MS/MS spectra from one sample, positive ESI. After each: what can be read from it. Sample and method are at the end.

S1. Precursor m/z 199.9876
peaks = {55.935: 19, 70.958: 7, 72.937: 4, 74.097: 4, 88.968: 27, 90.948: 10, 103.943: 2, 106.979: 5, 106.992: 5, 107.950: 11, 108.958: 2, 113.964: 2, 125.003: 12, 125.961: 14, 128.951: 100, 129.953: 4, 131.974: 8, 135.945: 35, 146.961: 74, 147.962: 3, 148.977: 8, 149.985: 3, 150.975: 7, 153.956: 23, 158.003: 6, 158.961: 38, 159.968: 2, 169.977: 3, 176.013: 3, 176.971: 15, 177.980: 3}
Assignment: Reads as inorganic or metal-containing ion. tR 249 s.

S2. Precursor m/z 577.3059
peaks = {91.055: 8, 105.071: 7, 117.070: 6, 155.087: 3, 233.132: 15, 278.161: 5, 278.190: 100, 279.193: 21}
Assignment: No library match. Formula: undetermined. tR 253 s.

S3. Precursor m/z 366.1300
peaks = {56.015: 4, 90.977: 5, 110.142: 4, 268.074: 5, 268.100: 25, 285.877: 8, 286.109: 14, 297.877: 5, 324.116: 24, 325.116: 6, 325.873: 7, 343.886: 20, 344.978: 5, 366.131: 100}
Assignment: Ion formula C19H21NNaO5+; adduct and structure open. This ion alone may not settle the call. tR 253 s.

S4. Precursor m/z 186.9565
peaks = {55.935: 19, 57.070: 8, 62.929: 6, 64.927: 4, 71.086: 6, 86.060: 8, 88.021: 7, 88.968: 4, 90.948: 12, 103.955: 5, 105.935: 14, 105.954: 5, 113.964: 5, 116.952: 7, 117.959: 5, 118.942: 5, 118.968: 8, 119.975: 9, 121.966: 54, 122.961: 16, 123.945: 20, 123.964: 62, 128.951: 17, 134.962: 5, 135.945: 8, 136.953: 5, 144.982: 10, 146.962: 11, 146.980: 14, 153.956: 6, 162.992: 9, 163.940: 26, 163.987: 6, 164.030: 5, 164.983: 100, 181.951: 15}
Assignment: Reads as inorganic or metal-containing ion. tR 251 s.

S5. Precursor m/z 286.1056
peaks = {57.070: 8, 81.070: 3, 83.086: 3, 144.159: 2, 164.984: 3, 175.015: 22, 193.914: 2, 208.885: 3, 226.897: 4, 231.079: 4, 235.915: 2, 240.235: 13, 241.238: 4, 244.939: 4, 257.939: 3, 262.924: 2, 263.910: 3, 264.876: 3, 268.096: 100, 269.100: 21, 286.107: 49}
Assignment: Tentatively Coumarin 343, O=C(O)c1cc2cc3c4c(c2oc1=O)CCCN4CCC3 (C16H15NO4, [M+H]+). Class: Coumarins and derivatives. tR 248 s.
Structure candidates for C16H15NO4 [M+H]+, most likely first: Coumarin 343, O=C(O)c1cc2cc3c4c(c2oc1=O)CCCN4CCC3: 0.54; Cc1ccc2c(c1)-c1[nH]c(=O)c(C(=O)O)cc1C(C)CO2: 0.09; CC1CCc2ccccc2-c2[nH]c(=O)c(C(=O)O)c(O)c21: 0.05; not listed: 0.32
Annotated peaks: m/z 57.070 C4H9+; m/z 268.096 C16H14NO3+ (loss of H2O); m/z 286.107 C16H16NO4+ precursor

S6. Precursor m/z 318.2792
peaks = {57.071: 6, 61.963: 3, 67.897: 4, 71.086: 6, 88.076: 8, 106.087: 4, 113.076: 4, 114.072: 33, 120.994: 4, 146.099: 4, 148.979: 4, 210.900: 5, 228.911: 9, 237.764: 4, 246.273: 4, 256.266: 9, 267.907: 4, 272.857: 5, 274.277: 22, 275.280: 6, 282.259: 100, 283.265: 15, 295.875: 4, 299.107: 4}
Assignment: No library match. Formula candidates: C18H37FNO2+, score 0.08. Losses from the precursor: 2 H2O to 282.259. tR 247 s.

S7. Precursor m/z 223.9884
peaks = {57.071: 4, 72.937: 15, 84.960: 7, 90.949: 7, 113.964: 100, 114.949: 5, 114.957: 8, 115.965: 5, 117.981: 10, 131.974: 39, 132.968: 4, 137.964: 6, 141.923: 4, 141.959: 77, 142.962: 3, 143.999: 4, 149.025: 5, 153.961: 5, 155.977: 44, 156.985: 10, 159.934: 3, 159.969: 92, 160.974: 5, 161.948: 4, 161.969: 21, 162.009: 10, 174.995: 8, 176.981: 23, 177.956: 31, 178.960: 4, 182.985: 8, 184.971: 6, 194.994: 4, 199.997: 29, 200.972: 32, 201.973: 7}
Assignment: Reads as inorganic or metal-containing ion. tR 253 s.

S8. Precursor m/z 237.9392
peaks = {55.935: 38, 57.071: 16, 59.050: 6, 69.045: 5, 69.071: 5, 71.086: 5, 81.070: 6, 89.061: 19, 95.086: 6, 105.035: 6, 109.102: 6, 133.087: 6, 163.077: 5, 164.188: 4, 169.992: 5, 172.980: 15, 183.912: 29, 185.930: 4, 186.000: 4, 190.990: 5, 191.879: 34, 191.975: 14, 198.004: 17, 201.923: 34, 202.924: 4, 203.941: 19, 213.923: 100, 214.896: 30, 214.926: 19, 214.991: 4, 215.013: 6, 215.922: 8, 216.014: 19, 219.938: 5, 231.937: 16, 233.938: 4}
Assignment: Reads as inorganic or metal-containing ion. A better scan would help confirm this. tR 249 s.

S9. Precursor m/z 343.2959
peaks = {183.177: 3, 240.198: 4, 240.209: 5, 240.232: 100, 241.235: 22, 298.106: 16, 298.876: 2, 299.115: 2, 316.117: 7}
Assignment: Ion formula C19H39N2O3+; adduct and structure open. Class: Carboxylic acids and derivatives. A better scan would help confirm this. tR 250 s.
Annotated peaks: m/z 240.232 C15H30NO+

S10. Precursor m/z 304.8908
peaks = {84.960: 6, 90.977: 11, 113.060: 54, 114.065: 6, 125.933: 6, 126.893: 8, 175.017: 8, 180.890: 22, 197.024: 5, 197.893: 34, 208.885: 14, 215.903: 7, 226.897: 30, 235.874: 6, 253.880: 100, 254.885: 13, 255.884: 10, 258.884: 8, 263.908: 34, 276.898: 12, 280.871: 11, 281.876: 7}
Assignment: Reads as inorganic or metal-containing ion. tR 250 s.

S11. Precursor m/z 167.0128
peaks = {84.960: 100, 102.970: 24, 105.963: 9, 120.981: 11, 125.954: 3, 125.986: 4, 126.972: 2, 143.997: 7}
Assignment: Reads as inorganic or metal-containing ion. tR 247 s.

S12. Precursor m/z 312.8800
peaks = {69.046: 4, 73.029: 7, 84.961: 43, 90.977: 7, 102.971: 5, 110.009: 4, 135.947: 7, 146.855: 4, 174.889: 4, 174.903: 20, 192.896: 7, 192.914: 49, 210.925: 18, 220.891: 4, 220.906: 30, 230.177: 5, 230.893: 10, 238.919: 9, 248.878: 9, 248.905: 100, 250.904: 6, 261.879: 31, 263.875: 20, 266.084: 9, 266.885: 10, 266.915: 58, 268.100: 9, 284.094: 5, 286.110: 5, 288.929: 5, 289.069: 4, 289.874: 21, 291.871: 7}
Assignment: Reads as inorganic or metal-containing ion. tR 251 s.

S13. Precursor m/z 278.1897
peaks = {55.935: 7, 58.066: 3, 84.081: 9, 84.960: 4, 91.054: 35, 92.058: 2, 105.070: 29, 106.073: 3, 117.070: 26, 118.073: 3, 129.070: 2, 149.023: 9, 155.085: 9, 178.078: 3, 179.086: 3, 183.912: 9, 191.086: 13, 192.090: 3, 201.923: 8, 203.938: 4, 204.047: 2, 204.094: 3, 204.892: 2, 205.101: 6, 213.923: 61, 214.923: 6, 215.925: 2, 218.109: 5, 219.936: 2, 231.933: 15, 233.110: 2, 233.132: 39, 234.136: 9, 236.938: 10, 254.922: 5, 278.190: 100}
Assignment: Ion formula C20H24N+; adduct and structure open. Class: Dibenzocycloheptenes. tR 251 s.
Annotated peaks: m/z 58.066 C3H8N+; m/z 84.081 C5H10N+; m/z 91.054 C7H7+; m/z 105.070 C8H9+; m/z 117.070 C9H9+; m/z 129.070 C10H9+; m/z 155.085 C12H11+; m/z 179.086 C14H11+ (loss of C6H13N); m/z 191.086 C15H11+ (loss of C5H13N); m/z 205.101 C16H13+ (loss of C4H11N); m/z 233.132 C18H17+ (loss of C2H7N); m/z 278.190 C20H24N+ precursor

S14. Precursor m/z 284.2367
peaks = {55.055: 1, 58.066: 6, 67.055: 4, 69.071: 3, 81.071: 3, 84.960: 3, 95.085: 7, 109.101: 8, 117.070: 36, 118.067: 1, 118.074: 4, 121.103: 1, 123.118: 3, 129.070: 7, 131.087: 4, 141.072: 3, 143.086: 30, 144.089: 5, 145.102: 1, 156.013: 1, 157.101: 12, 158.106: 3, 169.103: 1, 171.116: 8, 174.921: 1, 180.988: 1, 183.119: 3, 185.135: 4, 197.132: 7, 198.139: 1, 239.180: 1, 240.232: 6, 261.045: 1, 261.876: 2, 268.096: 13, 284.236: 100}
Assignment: Ion C20H30N+, likely [M+H]+ of C20H29N; structure open. tR 251 s.
Structure candidates for C20H29N [M+H]+, most likely first: CN(C)CCC=C1c2ccccc2CCC2CCCCC12: 0.28; not listed: 0.72
Annotated peaks: m/z 58.066 C3H8N+; m/z 67.055 C5H7+; m/z 69.071 C5H9+; m/z 81.071 C6H9+; m/z 95.085 C7H11+; m/z 109.101 C8H13+; m/z 117.070 C9H9+; m/z 129.070 C10H9+; m/z 143.086 C11H11+; m/z 157.101 C12H13+; m/z 171.116 C13H15+; m/z 197.132 C15H17+ (loss of C5H13N); m/z 284.236 C20H30N+ precursor

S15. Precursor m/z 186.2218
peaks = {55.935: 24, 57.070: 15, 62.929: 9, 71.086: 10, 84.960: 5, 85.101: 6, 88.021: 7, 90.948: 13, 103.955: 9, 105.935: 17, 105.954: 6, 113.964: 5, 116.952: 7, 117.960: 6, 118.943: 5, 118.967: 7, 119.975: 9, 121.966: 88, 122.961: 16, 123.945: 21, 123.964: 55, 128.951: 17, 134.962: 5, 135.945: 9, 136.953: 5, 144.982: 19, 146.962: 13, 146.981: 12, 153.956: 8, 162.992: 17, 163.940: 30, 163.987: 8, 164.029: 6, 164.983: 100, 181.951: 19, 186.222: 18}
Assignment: Ion formula probably C12H28N+. Some main peaks are unassigned, so the spectrum may be mixed. tR 248 s.

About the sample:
MS platform: Q Exactive
Preparation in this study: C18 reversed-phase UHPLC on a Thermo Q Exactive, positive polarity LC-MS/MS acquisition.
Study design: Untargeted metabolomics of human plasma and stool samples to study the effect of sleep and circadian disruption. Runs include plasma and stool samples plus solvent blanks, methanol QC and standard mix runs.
Run type: standard
Method: C18 RP-UHPLC, positive mode, Q Exactive
Study: ONR HumanStudy
